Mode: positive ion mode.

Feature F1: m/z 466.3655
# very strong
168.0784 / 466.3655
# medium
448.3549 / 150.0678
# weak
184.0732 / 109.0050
Ion formula probably C24H53NO5P+. It comes off at 5.0 min.
Fragment ions: 466.3655: precursor | 448.3549: C24H51NO4P+ loss of H2O | 168.0784: C5H15NO3P+

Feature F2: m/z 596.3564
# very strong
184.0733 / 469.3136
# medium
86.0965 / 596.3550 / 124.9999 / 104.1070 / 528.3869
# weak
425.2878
Ion formula probably C28H55NO10P+. Likely class: Glycerophospholipids. It comes off at 5.0 min.
Fragment ions: 596.3550: precursor | 124.9999: C2H6O4P+ | 104.1070: C5H14NO+ | 86.0965: C5H12N+

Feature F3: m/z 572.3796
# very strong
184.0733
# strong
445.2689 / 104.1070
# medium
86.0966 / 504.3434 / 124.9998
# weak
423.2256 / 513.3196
Fragments with one fitting formula: 104.1070 C5H14NO+, 86.0966 C5H12N+. Commonly read as 104.1070 (choline), though other structures fit. It comes off at 5.0 min.

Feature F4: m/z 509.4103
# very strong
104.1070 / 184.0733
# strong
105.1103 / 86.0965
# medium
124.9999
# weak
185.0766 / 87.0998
Fragments with one fitting formula: 104.1070 C5H14NO+, 86.0965 C5H12N+. Commonly read as 104.1070 (choline), though other structures fit. It comes off at 5.1 min.

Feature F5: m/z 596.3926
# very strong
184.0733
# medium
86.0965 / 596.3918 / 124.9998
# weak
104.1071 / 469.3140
Tentatively the lipid PC 21:0;O (C29H58NO9P, [M+H]+). It comes off at 5.1 min.
Fragment ions: 596.3918: precursor | 124.9998: C2H6O4P+ | 86.0965: C5H12N+

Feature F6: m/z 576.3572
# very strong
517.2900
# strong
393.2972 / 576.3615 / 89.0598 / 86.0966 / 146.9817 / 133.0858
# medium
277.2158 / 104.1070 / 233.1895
Fragments with one fitting formula: 104.1070 C5H14NO+, 89.0598 C4H9O2+, 86.0966 C5H12N+. Commonly read as 89.0598 (polyethylene glycol unit), though other structures fit. It comes off at 5.1 min.

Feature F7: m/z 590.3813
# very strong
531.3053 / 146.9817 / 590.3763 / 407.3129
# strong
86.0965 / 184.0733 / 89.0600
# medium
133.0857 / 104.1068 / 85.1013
Tentatively the lipid LPC 20:0;O or its isomer PC O-20:0;O (C28H58NO8P, [M+Na]+). It comes off at 5.2 min.
Fragment ions: 590.3763: precursor | 531.3053: C25H49NaO8P+ loss of C3H9N | 407.3129: C23H44NaO4+ | 146.9817: C2H5NaO4P+ | 104.1068: C5H14NO+ | 86.0965: C5H12N+ | 85.1013: C6H13+

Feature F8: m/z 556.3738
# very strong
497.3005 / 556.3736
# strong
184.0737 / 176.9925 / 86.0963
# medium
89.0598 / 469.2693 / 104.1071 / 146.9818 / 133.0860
Likely the lipid LPC O-20:2 (C28H56NO6P, [M+Na]+). It comes off at 5.2 min.
Fragment ions: 556.3736: precursor | 497.3005: C25H47NaO6P+ loss of C3H9N | 469.2693: C23H43NaO6P+ loss of C5H13N | 176.9925: C3H7NaO5P+ | 146.9818: C2H5NaO4P+ | 104.1071: C5H14NO+ | 86.0963: C5H12N+

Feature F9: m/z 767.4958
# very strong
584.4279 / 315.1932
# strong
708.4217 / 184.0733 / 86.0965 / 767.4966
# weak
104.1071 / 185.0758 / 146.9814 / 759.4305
Tentatively the lipid SM 36:7;O5 (C41H71N2O9P, [M+H]+). It comes off at 5.2 min.
Fragment ions: 767.4966: precursor | 708.4217: C38H63NO9P+ loss of C3H9N | 584.4279: C29H63NO8P+ | 86.0965: C5H12N+

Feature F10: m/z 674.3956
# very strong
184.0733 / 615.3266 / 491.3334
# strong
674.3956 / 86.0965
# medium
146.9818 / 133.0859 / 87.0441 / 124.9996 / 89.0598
Fragments with one fitting formula: 133.0859 C6H13O3+, 87.0441 C4H7O2+, 86.0965 C5H12N+. It comes off at 5.3 min.

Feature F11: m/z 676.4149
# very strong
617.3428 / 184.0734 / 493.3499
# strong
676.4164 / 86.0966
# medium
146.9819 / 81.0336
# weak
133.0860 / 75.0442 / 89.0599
Formula candidates: C32H64NNaO10P+ (score 0.34, explains 94%); C34H59N3NaO9+ (score 0.15, explains 91%). Mass differences fit C3H9N to 617.3428. Fragments with one fitting formula: 86.0966 C5H12N+. It comes off at 5.3 min.

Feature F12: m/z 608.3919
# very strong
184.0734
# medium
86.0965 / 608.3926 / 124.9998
Tentatively the lipid PC 22:1;O (C30H58NO9P, [M+H]+). It comes off at 5.3 min.
Fragment ions: 608.3926: precursor | 124.9998: C2H6O4P+ | 86.0965: C5H12N+

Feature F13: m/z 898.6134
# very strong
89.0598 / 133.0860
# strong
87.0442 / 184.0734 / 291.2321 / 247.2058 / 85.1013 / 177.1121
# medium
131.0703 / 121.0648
Fragments with one fitting formula: 133.0860 C6H13O3+, 131.0703 C6H11O3+, 121.0648 C8H9O+, 89.0598 C4H9O2+, 87.0442 C4H7O2+, 85.1013 C6H13+. Commonly read as 133.0860 (polyethylene glycol unit), 89.0598 (polyethylene glycol unit), though other structures fit. It comes off at 5.3 min.

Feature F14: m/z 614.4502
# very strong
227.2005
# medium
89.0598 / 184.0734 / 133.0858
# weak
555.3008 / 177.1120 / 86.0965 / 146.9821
Formula candidates: C36H60N3O5+ (score 0.10, explains 85%); C30H64NO11+ (score 0.09, explains 85%). Fragments with one fitting formula: 89.0598 C4H9O2+. It comes off at 5.3 min.

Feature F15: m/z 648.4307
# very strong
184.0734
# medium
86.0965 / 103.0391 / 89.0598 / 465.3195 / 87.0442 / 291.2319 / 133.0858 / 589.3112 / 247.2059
Formula candidates: C37H62NO6S+ (score 0.09, explains 91%). Fragments with one fitting formula: 103.0391 C4H7O3+, 89.0598 C4H9O2+, 87.0442 C4H7O2+, 86.0965 C5H12N+. It comes off at 5.5 min.

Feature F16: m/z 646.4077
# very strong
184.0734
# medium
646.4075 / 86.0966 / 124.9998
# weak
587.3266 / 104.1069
Ion formula probably C33H61NO9P+. It comes off at 5.6 min.
Fragment ions: 646.4075: precursor | 124.9998: C2H6O4P+ | 86.0966: C5H12N+

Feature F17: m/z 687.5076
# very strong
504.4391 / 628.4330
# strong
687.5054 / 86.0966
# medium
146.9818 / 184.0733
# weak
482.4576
Mass differences fit C3H9N to 628.4330. Fragments with one fitting formula: 86.0966 C5H12N+. It comes off at 5.7 min.

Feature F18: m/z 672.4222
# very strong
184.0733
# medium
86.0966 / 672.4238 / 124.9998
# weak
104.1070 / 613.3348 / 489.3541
Ion formula probably C33H64NNaO9P+. It comes off at 5.8 min.
Fragment ions: 672.4238: precursor | 86.0966: C5H12N+

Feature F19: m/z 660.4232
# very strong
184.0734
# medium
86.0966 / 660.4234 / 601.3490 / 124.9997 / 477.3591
Tentatively the lipid PC 26:3;O (C34H62NO9P, [M+H]+). This ion alone may not settle the call. It comes off at 5.8 min.
Fragment ions: 660.4234: precursor | 601.3490: C31H54O9P+ loss of C3H9N | 477.3591: C29H49O5+ | 124.9997: C2H6O4P+ | 86.0966: C5H12N+

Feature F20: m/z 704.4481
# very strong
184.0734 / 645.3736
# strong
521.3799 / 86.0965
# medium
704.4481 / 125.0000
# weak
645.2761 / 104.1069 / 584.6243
Formula candidates: C36H67NO10P+ (score 0.12, explains 88%); C38H62N3O9+ (score 0.09, explains 83%). Mass differences fit C3H9N to 645.3736. Fragments with one fitting formula: 86.0965 C5H12N+. It comes off at 5.8 min.

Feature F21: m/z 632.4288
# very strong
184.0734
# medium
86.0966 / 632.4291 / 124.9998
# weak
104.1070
Ion formula probably C33H63NO8P+. It comes off at 5.8 min.
Fragment ions: 632.4291: precursor | 124.9998: C2H6O4P+ | 86.0966: C5H12N+

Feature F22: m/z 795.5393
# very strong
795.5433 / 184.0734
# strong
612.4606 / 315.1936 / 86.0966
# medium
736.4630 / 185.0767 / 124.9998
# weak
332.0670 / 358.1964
Mass differences fit C3H9N to 736.4630. Fragments with one fitting formula: 86.0966 C5H12N+. It comes off at 5.9 min.

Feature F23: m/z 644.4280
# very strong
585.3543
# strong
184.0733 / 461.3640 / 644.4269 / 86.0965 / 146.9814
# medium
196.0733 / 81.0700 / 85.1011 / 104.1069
Likely the lipid PC 24:0 (C32H64NO8P, [M+Na]+). It comes off at 5.9 min.
Fragment ions: 644.4269: precursor | 585.3543: C29H55NaO8P+ loss of C3H9N | 461.3640: C29H49O4+ | 146.9814: C2H5NaO4P+ | 104.1069: C5H14NO+ | 86.0965: C5H12N+ | 85.1011: C6H13+ | 81.0700: C6H9+

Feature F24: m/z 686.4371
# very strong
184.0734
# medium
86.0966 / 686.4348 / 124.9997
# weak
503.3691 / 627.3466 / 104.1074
Ion formula probably C36H65NO9P+. Likely class: Glycerophospholipids. It comes off at 6.0 min.
Fragment ions: 686.4348: precursor | 124.9997: C2H6O4P+ | 86.0966: C5H12N+

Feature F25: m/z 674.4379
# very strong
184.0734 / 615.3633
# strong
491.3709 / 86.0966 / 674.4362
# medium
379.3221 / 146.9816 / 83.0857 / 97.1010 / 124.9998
Formula candidates: C33H66NNaO9P+ (score 0.50, explains 86%); C37H60N3O8+ (score 0.14, explains 80%). Top candidate: [M+Na]+ of C33H66NO9P. If C33H66NNaO9P+: main product ions: 615.3633 C30H57NaO9P+, 379.3221 C24H43O3+, 146.9816 C2H5NaO4P+, 97.1010 C7H13+, 86.0966 C5H12N+, 83.0857 C6H11+. Mass differences fit C3H9N to 615.3633. It comes off at 6.0 min.

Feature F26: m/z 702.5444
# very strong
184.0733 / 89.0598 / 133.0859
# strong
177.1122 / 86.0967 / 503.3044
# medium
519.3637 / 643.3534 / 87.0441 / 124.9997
Fragments with one fitting formula: 133.0859 C6H13O3+, 89.0598 C4H9O2+, 87.0441 C4H7O2+, 86.0967 C5H12N+. Commonly read as 133.0859 (polyethylene glycol unit), 89.0598 (polyethylene glycol unit), though other structures fit. It comes off at 6.0 min.

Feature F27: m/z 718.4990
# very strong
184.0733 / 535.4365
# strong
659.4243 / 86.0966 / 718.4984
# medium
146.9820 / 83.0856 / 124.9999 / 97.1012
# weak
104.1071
Formula candidates: C36H74NNaO9P+ (score 0.37, explains 86%). Mass differences fit C3H9N to 659.4243. Fragments with one fitting formula: 86.0966 C5H12N+, 83.0856 C6H11+. It comes off at 6.1 min.

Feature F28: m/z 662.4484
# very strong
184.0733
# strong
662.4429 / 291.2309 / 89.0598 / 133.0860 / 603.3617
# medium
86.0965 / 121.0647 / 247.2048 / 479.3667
Fragments with one fitting formula: 133.0860 C6H13O3+, 89.0598 C4H9O2+, 86.0965 C5H12N+. Commonly read as 133.0860 (polyethylene glycol unit), 89.0598 (polyethylene glycol unit), though other structures fit. It comes off at 6.1 min.

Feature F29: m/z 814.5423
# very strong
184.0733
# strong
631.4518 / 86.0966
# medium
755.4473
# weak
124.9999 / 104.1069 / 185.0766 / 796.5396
Ion formula probably C45H78NNaO8P+. Likely class: Glycerophospholipids. It comes off at 6.2 min.
Fragment ions: 86.0966: C5H12N+

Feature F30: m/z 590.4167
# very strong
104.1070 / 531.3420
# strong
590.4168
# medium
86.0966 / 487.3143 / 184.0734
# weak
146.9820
C29H62NNaO7P+; most likely C29H62NO7P as [M+Na]+. No structure assigned. A better scan would help confirm this. It comes off at 6.3 min.
Possible structures (probability): CCCCCCCCCCCCCCCCCCC(COCC(O)COP(=O)([O-])OCC[N+](C)(C)C)OC as [M+Na]+ (in silico) 0.07 | CCCCCCCCCCCCCCCCCCOCC(OC)C(COP(=O)(O)OCC[N+](C)(C)C)OC as [M+Na]+ 0.06 | other 0.87
Fragment ions: 590.4168: precursor | 531.3420: C26H53NaO7P+ loss of C3H9N | 487.3143: C24H49NaO6P+ | 104.1070: C5H14NO+ | 86.0966: C5H12N+

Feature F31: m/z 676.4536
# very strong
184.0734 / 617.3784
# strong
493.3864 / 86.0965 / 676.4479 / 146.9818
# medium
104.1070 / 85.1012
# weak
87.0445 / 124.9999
Formula candidates: C33H68NNaO9P+ (score 0.48, explains 91%). Mass differences fit C3H9N to 617.3784. Fragments with one fitting formula: 104.1070 C5H14NO+, 86.0965 C5H12N+. It comes off at 6.3 min.

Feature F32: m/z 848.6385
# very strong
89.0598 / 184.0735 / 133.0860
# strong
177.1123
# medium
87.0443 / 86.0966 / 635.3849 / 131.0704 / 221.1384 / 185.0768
Fragments with one fitting formula: 133.0860 C6H13O3+, 131.0704 C6H11O3+, 89.0598 C4H9O2+, 87.0443 C4H7O2+, 86.0966 C5H12N+. Commonly read as 133.0860 (polyethylene glycol unit), 89.0598 (polyethylene glycol unit), though other structures fit. It comes off at 6.3 min.

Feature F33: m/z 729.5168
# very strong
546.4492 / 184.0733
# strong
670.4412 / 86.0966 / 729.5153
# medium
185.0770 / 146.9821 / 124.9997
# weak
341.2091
Ion formula probably C39H74N2O8P+. It comes off at 6.4 min.
Fragment ions: 729.5153: precursor | 670.4412: C36H65NO8P+ loss of C3H9N | 124.9997: C2H6O4P+ | 86.0966: C5H12N+

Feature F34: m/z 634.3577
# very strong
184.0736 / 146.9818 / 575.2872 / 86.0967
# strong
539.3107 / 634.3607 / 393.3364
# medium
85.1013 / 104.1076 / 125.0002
Fragments with one fitting formula: 104.1076 C5H14NO+, 86.0967 C5H12N+, 85.1013 C6H13+. It comes off at 6.4 min.

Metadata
Organism: Tunicata
MS platform: 6545 Q-TOF LC/MS
Preparation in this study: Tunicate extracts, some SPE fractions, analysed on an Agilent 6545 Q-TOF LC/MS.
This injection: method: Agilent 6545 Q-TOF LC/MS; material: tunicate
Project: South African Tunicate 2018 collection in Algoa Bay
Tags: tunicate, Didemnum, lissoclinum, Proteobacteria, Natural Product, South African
